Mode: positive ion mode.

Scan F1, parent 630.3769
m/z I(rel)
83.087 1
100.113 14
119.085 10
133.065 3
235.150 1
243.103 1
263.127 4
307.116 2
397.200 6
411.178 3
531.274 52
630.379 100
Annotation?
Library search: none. Candidate ion formulas, none certain: C32H57NO9P+, score 0.19; C39H52NO6+, score 0.14. Small ions: 119.085 C9H11+, 100.113 C6H14N+. Retention time: 2.9 min.

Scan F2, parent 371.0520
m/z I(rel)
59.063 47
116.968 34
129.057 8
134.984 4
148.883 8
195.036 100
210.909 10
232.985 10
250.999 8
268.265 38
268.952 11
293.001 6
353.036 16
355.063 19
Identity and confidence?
Likely metal adduct ion. This scan alone may not settle the call. Confidence 0.61. Retention time: 3.0 min.

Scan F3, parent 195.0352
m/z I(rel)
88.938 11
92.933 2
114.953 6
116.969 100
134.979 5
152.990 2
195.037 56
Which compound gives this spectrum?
Likely inorganic or metal-containing ion. Confidence 0.80. Retention time: 3.1 min.

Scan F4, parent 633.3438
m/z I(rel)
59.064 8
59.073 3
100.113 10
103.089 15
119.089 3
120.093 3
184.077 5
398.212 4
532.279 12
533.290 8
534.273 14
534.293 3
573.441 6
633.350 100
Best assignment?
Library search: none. No formula scored well. Small ions: 100.113 C6H14N+. Retention time: 3.1 min.

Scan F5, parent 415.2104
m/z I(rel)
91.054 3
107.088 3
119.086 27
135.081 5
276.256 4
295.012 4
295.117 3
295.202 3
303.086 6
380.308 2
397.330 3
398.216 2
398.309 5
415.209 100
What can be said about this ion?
Tentative composition C22H32NaO6+. Confidence 0.56. Retention time: 3.1 min.
Peak assignments: 415.209 precursor | 303.086 C14H16NaO6+ (loss of C8H16) | 295.202 C19H28NaO+ (loss of C3H4O5) | 135.081 C9H11O+ | 119.086 C9H11+ | 91.054 C7H7+

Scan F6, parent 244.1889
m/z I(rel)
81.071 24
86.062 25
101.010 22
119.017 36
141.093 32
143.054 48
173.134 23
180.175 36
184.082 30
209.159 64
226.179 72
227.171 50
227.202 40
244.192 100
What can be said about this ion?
Tentative composition C13H26NO3+. Much of the strong signal is not assigned to this ion. Retention time: 3.1 min.

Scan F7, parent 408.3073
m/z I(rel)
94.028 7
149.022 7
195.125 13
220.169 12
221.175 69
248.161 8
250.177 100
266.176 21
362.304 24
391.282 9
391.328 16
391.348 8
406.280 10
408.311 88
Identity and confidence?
Tentative composition C24H42NO4+. This scan alone may not settle the call. Confidence 0.81. Retention time: 3.1 min.
Peak assignments: 362.304 C23H40NO2+ (loss of CH2O2) | 266.176 C15H24NO3+ (loss of C9H18O) | 221.175 C11H25O4+ (loss of C13H17N) | 220.169 C14H22NO+ (loss of C10H20O3) | 195.125 C11H17NO2+•

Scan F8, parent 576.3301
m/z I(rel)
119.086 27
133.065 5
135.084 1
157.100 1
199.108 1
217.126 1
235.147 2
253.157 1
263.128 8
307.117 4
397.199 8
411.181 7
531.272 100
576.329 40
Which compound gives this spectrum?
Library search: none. No formula scored well. Precursor loses C2H7N to 531.272. Small ions: 119.086 C9H11+. Retention time: 3.2 min.

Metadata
Source: Homo sapiens
Study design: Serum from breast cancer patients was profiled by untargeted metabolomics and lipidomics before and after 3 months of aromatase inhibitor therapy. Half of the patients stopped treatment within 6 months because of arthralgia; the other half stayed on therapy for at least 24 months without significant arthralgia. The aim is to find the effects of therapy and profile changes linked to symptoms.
Method: positive mode
Treatment: aromatase inhibitor therapy
Time: 3 months
Material: serum
Clinical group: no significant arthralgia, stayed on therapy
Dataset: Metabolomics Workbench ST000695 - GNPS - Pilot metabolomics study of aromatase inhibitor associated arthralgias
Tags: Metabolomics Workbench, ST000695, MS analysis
